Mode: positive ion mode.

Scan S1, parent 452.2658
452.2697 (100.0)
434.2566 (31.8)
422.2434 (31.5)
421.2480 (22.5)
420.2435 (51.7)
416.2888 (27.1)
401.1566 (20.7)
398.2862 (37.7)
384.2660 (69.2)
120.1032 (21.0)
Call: Likely COCC(CO)N(C)C(=O)CCC=CCCCCC(Cl)CCCCCCCCCl or a close isomer (C23H43Cl2NO3, [M+H]+). tR 7.2 min.

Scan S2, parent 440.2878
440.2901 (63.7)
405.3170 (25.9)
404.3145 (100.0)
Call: Likely formula C23H44ClNO3 ([M+Na]+, ion C23H44ClNNaO3+). (p = 0.78). tR 7.9 min.
Peaks:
  440.2901 precursor
  404.3145 C23H43NNaO3+ loss of HCl
Candidates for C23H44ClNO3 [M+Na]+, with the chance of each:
  Columbamide H, CCCCCCCCC(Cl)CCCCC=CCCC(=O)N(C)C(CO)COC, p=26%
  methyl 3-chloro-2-hydroxyiminodocosanoate, CCCCCCCCCCCCCCCCCCCC(Cl)C(=NO)C(=O)OC, p=4%
  other, p=70%

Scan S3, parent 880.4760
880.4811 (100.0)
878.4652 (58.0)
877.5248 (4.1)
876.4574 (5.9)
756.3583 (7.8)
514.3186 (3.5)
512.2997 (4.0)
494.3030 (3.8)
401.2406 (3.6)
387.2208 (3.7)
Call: Ion formula probably C44H72NaO16+. What was isolated is the M+1 isotope of that ion. tR 7.7 min.

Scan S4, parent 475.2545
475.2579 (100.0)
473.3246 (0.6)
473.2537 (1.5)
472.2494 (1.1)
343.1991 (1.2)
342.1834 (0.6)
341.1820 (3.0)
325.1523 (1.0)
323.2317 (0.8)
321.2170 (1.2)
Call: Ion formula probably C27H36N2NaO4+. This ion alone may not settle the call. (p = 0.52). tR 3.9 min.

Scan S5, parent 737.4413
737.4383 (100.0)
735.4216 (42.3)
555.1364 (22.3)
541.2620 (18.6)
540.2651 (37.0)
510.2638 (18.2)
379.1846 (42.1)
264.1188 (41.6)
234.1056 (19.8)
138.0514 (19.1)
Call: Ion formula probably C40H65O12+. This ion alone may not settle the call. tR 4.2 min.

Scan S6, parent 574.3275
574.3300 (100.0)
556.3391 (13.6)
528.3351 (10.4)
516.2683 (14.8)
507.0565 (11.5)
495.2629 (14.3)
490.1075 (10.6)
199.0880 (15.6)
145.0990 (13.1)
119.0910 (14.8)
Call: Ion formula probably C25H52NO11S+. This ion alone may not settle the call. tR 5.6 min.

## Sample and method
Organism or sample type: Cyanobacteria
MS platform: maXis
Study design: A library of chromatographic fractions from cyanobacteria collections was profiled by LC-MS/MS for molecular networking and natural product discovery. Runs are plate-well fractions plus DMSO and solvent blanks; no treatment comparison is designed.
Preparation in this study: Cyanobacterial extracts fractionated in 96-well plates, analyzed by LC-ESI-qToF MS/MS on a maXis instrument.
Method: LC-ESI-qToF MS/MS, maXis
Dataset: Cyanobacteria
